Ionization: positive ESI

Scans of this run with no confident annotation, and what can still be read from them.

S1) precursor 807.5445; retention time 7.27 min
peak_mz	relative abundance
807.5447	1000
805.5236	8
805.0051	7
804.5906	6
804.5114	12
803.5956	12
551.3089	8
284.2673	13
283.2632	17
Ion formula probably C40H80NaO14+. This ion alone may not settle the call.

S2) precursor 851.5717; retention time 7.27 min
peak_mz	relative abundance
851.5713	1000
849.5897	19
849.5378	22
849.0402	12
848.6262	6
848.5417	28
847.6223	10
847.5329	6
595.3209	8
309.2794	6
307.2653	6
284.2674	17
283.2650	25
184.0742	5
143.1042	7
Ion formula probably C42H84NaO15+. This ion alone may not settle the call.

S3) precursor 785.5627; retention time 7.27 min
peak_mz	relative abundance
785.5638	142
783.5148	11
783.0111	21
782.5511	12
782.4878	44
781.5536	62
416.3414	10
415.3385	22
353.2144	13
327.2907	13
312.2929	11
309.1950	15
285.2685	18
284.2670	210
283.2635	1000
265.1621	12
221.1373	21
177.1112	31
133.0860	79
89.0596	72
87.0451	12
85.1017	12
Tentatively CCCCCCCCCCCCCCCC(=O)OCCOCCOCCOCCOCCOCCOCCOCCOCCOCCOCCOCCO or a related isomer (C40H80O14, [M+H]+). Confidence 0.67.
Candidates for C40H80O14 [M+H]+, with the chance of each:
  CCCCCCCCCCCCCCCC(=O)OCCOCCOCCOCCOCCOCCOCCOCCOCCOCCOCCOCCO 67%
  none of these 33%
Annotated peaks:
  89.0596: C4H9O2+
  133.0860: C6H13O3+
  283.2635: C18H35O2+
  785.5638: C40H81O14+ (precursor)

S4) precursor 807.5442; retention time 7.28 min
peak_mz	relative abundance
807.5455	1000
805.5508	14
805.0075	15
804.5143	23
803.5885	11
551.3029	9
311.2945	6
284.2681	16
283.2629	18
Ion formula probably C40H80NaO14+. This ion alone may not settle the call.

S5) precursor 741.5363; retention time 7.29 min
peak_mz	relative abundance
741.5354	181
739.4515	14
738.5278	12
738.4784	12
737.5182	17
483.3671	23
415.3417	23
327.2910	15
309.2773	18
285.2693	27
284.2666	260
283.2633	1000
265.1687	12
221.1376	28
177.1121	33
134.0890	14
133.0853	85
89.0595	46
Tentatively CCCCCCCCCCCCCCCC(=O)OCCOCCOCCOCCOCCOCCOCCOCCOCCOCCOCCO or a related isomer (C38H76O13, [M+H]+). Confidence 0.67.
Candidates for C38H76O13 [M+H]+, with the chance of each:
  CCCCCCCCCCCCCCCC(=O)OCCOCCOCCOCCOCCOCCOCCOCCOCCOCCOCCO 67%
  none of these 33%
Annotated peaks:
  89.0595: C4H9O2+
  133.0853: C6H13O3+
  283.2633: C18H35O2+
  741.5354: C38H77O13+ (precursor)

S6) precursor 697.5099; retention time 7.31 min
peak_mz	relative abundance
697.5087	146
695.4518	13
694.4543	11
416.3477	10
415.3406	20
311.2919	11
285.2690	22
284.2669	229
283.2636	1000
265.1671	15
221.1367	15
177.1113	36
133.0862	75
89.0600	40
Tentatively CCCCCCCCCCCCCCCC(=O)OCCOCCOCCOCCOCCOCCOCCOCCOCCOCCO or a related isomer (C36H72O12, [M+H]+). Likely class: Fatty Acyls. Confidence 0.64.
Candidates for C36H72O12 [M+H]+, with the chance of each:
  CCCCCCCCCCCCCCCC(=O)OCCOCCOCCOCCOCCOCCOCCOCCOCCOCCO 64%
  none of these 36%
Annotated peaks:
  89.0600: C4H9O2+
  133.0862: C6H13O3+
  283.2636: C18H35O2+
  697.5087: C36H73O12+ (precursor)

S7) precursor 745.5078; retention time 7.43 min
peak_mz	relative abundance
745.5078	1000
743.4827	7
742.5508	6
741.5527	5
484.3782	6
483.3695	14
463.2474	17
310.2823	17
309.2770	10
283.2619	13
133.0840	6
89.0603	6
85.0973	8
Ion formula probably C38H74NaO12+. A better scan would help confirm this.

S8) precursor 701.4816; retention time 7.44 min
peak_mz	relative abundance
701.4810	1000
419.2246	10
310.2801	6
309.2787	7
Likely CCCCCCCCC=CCCCCCCCC(=O)OCCOCCOCCOCCOCCOCCOCCOCCOCCO or a close isomer (C36H70O11, [M+Na]+). Confidence 0.73.
Candidates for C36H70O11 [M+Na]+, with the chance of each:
  CCCCCCCCC=CCCCCCCCC(=O)OCCOCCOCCOCCOCCOCCOCCOCCOCCO 73%
  none of these 27%
Annotated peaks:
  309.2787: C20H37O2+
  419.2246: C18H36NaO9+
  701.4810: C36H70NaO11+ (precursor)

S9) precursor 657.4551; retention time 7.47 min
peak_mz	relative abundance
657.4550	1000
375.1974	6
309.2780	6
Composition C34H66NaO10+; not identified further. A better scan would help confirm this.

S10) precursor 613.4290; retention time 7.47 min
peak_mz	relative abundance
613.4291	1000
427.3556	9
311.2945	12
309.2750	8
Ion formula probably C32H62NaO9+. A better scan would help confirm this. Confidence 0.82.
Annotated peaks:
  311.2945: C20H39O2+
  427.3556: C29H47O2+
  613.4291: C32H62NaO9+ (precursor)

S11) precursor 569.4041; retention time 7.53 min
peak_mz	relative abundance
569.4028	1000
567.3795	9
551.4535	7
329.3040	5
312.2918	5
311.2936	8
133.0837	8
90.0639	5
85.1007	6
Ion formula probably C30H58NaO8+. A better scan would help confirm this.

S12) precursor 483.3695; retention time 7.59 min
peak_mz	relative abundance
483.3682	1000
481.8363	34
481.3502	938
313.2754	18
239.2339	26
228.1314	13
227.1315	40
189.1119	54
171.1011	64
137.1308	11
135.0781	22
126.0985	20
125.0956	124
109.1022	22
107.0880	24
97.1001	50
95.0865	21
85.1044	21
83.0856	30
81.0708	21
Ion formula probably C28H51O6+. A better scan would help confirm this.

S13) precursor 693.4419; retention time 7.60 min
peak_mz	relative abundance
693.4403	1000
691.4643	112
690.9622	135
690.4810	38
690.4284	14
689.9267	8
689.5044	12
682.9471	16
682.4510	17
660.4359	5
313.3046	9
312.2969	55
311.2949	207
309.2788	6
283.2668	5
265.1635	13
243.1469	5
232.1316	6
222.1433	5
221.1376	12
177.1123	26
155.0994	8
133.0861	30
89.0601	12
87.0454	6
By mass alone: 133.0861 C6H13O3+, 89.0601 C4H9O2+.

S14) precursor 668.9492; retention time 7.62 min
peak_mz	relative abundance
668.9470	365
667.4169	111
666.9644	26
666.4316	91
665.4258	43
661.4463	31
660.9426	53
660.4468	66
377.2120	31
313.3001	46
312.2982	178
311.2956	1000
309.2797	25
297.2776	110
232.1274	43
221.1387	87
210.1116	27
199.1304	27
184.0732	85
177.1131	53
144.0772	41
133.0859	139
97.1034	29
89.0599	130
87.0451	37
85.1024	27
By mass alone: 133.0859 C6H13O3+, 89.0599 C4H9O2+.

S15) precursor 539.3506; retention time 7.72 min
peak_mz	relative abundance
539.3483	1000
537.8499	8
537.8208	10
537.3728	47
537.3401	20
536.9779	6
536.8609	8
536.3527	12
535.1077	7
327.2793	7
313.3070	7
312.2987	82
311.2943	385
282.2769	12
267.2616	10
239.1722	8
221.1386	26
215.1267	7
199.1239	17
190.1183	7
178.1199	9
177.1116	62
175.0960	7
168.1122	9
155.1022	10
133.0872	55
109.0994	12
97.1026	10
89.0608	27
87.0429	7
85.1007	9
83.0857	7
Candidate ion formulas, none certain: C30H52O6P+ (41% of fragment height).

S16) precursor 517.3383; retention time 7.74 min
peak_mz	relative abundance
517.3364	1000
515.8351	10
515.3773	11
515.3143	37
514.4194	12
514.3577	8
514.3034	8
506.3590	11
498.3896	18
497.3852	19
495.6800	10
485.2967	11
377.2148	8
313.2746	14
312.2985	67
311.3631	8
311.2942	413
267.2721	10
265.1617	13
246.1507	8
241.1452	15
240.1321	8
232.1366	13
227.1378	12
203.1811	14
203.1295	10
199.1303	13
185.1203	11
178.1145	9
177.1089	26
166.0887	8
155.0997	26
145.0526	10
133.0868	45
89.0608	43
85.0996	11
Ion formula probably C27H49O9+. A better scan would help confirm this. Confidence 0.85.
Annotated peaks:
  311.2942: C20H39O2+
  517.3364: C27H49O9+ (precursor)
